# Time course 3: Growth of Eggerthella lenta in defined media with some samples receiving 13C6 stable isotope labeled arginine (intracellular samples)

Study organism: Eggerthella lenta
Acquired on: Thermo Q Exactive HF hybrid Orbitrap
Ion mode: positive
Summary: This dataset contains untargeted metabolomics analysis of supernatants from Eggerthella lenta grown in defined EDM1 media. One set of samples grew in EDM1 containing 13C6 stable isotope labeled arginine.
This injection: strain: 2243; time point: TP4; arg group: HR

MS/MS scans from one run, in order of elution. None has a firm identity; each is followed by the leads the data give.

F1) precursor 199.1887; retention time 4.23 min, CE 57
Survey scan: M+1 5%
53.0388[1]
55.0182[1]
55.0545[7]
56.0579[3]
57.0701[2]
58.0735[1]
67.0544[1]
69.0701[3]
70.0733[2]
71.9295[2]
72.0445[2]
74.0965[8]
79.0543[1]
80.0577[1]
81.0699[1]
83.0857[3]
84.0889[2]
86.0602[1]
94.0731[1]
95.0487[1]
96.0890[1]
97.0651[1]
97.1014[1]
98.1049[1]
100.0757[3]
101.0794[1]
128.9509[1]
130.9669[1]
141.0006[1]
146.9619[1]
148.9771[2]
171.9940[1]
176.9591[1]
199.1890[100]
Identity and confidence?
By mass alone: 74.0965 C4H12N+.

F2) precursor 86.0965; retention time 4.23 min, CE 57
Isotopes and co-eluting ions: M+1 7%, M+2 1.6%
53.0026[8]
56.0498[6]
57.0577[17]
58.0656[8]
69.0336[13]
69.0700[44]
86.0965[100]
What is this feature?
C5H12N+; most likely C5H11N as [M+H]+. No structure assigned.
Possible structures for C5H11N [M+H]+ (probability): pentan-2-imine, CCCC(C)=N: 0.07 | Piperidine, C1CCNCC1: 0.07 | something else: 0.86
Fragment ions: 56.0498 C3H6N+ | 58.0656 C3H8N+ | 69.0700 C5H9+ | 86.0965 precursor

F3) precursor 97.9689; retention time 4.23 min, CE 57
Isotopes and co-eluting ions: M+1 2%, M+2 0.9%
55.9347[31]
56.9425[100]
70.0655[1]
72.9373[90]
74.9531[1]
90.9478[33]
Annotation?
Reads as inorganic or metal-containing ion.

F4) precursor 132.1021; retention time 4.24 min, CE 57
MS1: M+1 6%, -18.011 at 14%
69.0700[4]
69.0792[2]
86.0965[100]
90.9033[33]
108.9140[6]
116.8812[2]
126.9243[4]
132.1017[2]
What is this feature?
[M+H]+ of C6H13NO2; a weak lead is Leucine, CC(C)CC(N)C(=O)O or something close to it.
Possible structures for C6H13NO2 [M+H]+ (probability): Leucine, CC(C)CC(N)C(=O)O: 0.55 | Isoleucine, CCC(C)C(N)C(=O)O: 0.10 | something else: 0.35
Fragment ions: 69.0700 C5H9+ | 86.0965 C5H12N+ | 132.1017 precursor

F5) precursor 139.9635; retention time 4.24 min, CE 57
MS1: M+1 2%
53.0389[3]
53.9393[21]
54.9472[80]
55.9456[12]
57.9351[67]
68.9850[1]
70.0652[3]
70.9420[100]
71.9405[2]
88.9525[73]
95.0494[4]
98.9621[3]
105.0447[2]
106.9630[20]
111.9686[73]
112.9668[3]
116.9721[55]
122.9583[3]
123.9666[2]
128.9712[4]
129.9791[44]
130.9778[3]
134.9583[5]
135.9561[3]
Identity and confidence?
Reads as inorganic or metal-containing ion.

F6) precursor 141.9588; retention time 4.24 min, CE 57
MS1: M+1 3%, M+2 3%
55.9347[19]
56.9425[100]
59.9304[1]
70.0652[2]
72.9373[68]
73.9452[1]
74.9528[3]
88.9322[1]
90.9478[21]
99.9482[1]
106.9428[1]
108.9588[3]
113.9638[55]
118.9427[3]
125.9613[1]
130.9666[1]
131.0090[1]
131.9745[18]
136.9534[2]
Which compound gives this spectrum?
Reads as inorganic or metal-containing ion.

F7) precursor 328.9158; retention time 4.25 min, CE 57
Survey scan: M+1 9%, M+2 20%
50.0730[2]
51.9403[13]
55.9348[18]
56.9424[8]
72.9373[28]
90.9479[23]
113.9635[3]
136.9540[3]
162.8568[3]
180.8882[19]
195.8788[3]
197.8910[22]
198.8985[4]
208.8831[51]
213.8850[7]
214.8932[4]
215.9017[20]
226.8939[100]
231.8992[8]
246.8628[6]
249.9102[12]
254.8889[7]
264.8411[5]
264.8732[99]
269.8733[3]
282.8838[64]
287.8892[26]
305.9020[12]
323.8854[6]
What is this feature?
Reads as inorganic or metal-containing ion.

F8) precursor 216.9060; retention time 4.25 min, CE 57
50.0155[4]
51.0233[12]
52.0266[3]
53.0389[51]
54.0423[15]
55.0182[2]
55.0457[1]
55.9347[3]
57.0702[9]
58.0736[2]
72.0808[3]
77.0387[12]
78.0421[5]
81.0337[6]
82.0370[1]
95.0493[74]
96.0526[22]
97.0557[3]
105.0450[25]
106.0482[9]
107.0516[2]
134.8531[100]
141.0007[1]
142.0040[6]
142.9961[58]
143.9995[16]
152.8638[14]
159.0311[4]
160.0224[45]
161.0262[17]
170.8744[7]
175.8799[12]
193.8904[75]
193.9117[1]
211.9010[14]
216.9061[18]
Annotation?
No confident match or formula. The spectrum may be mixed.
